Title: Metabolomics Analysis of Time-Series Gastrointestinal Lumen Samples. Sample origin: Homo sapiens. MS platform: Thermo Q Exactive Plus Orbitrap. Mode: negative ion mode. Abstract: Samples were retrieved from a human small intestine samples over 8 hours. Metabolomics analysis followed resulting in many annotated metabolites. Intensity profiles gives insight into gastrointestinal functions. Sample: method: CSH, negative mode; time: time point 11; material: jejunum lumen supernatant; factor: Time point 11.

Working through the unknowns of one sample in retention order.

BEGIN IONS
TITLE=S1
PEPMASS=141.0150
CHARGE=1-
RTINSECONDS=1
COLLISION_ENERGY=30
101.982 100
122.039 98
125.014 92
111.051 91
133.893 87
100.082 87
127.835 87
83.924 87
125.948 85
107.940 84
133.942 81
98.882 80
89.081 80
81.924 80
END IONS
Likely inorganic or metal-containing ion. (p = 0.65)

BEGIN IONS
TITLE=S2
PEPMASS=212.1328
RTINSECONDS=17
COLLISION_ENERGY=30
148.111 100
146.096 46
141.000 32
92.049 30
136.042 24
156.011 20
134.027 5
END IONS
No formula scored well. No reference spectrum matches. The spectrum may be mixed.

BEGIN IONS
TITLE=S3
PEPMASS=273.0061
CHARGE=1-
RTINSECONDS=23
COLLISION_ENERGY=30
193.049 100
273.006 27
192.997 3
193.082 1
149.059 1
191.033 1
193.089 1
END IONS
Ion C10H9O7S-, likely [M-H]- of C10H10O7S; structure open. (p = 0.74).
Fragment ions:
- m/z 193.049 C10H9O4- loss of SO3
- m/z 273.006 C10H9O7S- precursor

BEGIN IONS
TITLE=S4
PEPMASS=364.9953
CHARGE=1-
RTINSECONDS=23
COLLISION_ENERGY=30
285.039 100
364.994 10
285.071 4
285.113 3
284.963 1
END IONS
Ion C15H9O9S-, likely [M-H]- of C15H10O9S; structure open. This scan alone may not settle the call. (p = 0.83).
Fragment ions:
- m/z 285.039 C15H9O6- loss of SO3
- m/z 364.994 C15H9O9S- precursor
Ranked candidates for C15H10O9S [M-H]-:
- Luteolin 7-sulfate, O=c1cc(-c2ccc(O)c(O)c2)oc2cc(OS(=O)(=O)O)cc(O)c12: 0.29
- Kaempferol 7-O-sulfate, O=c1c(O)c(-c2ccc(O)cc2)oc2cc(OS(=O)(=O)O)cc(O)c12: 0.04
- Luteolin 4'-sulfate, O=c1cc(-c2ccc(OS(=O)(=O)O)c(O)c2)oc2cc(O)cc(O)c12: 0.04
- Kaempferol 3-O-sulfate, O=c1c(OS(=O)(=O)O)c(-c2ccc(O)cc2)oc2cc(O)cc(O)c12: 0.04
- Luteolin 3'-sulfate, O=c1cc(-c2ccc(O)c(OS(=O)(=O)O)c2)oc2cc(O)cc(O)c12: 0.04
- not listed: 0.55

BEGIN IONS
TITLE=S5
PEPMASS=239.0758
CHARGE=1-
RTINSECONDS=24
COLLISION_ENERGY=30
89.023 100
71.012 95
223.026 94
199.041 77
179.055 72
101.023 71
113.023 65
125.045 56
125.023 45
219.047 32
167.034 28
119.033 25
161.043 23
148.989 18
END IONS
Neutral losses: C2H4O2 to 179.055. No formula scored well. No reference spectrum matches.

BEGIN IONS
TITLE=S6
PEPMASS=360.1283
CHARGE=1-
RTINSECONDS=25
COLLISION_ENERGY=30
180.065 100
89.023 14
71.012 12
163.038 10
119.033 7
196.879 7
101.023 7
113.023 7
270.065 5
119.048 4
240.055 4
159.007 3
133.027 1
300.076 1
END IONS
Neutral losses: C6H12O6 to 180.065. No formula scored well. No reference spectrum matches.

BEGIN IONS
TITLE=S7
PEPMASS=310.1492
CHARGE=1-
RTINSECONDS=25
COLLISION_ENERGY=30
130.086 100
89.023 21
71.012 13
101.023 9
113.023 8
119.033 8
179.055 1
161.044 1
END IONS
Tentative composition C12H24NO8-. (p = 0.83).
Fragment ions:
- m/z 101.023 C4H5O3-
- m/z 113.023 C5H5O3- loss of C7H19NO5
- m/z 119.033 C4H7O4- loss of C8H17NO4
- m/z 130.086 C6H12NO2- loss of C6H12O6

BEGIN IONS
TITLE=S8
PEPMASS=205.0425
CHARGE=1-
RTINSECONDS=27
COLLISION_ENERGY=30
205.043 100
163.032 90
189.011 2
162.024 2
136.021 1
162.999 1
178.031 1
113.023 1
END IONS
Ion C10H9N2OS-, likely [M-H]- of C10H10N2OS; structure open. (p = 0.76).
Fragment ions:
- m/z 163.032 C8H7N2S- loss of C2H2O
- m/z 205.043 C10H9N2OS- precursor
